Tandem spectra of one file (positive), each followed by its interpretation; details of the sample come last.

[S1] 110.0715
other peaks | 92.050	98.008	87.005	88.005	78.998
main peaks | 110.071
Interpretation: Ion formula probably C5H8N3+. RT 594 s.

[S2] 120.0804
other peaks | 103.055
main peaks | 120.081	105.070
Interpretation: The ion is C8H10N+. RT 589 s.

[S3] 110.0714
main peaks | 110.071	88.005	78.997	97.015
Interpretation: The ion is C5H8N3+. This scan alone may not settle the call. RT 592 s.

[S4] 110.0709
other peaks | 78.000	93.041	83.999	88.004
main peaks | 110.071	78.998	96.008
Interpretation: Ion formula probably C5H8N3+. This scan alone may not settle the call. RT 593 s.

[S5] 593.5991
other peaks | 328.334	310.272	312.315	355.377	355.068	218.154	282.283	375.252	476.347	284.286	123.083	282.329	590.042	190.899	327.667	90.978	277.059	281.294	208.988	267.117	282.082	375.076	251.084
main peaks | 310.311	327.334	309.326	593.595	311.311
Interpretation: Likely CCCCCCCCCCCCCCCCCC(=O)NCCNC(=O)CCCCCCCCCCCCCCCCC or a close isomer (C38H76N2O2, [M+H]+). Likely class: Fatty Acyls. (p = 0.74). RT 588 s.
Structure candidates for C38H76N2O2 [M+H]+, most likely first: CCCCCCCCCCCCCCCCCC(=O)NCCNC(=O)CCCCCCCCCCCCCCCCC 0.74 | other 0.26
Assigned peaks: 309.326: C20H41N2+ | 310.272: C19H36NO2+ | 310.311: C20H40NO+ | 327.334: C20H43N2O+ | 593.595: precursor

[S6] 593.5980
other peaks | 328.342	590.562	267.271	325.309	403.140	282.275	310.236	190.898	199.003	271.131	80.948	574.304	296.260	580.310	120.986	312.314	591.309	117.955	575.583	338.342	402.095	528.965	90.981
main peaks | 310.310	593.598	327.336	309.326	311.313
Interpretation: Likely CCCCCCCCCCCCCCCCCC(=O)NCCNC(=O)CCCCCCCCCCCCCCCCC or a close isomer (C38H76N2O2, [M+H]+). (p = 0.73). RT 589 s.
Structure candidates for C38H76N2O2 [M+H]+, most likely first: CCCCCCCCCCCCCCCCCC(=O)NCCNC(=O)CCCCCCCCCCCCCCCCC 0.73 | other 0.27
Assigned peaks: 309.326: C20H41N2+ | 310.310: C20H40NO+ | 327.336: C20H43N2O+ | 593.598: precursor

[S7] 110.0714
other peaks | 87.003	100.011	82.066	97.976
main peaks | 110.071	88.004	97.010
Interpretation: Ion formula probably C5H8N3+. RT 595 s.

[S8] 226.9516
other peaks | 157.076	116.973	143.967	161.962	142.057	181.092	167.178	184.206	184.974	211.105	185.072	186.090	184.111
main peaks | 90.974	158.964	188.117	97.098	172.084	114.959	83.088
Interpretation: Ion formula probably C5H7O4S3+. This scan alone may not settle the call. Some main peaks are unassigned, so the spectrum may be mixed. RT 595 s.

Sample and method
Source given for the study: Homo sapiens
Mass spectrometer: maXis
Preparation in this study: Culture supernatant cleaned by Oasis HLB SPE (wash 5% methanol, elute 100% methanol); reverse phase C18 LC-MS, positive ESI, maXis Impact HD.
Medium: brain heart infusion broth
Setting: aerobic
Material: culture supernatant
Method: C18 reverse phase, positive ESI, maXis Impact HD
Strain: Acinetobacter radioresistens SK82
Extract: SPE, 100% methanol elution
Title: HMP cultures full set
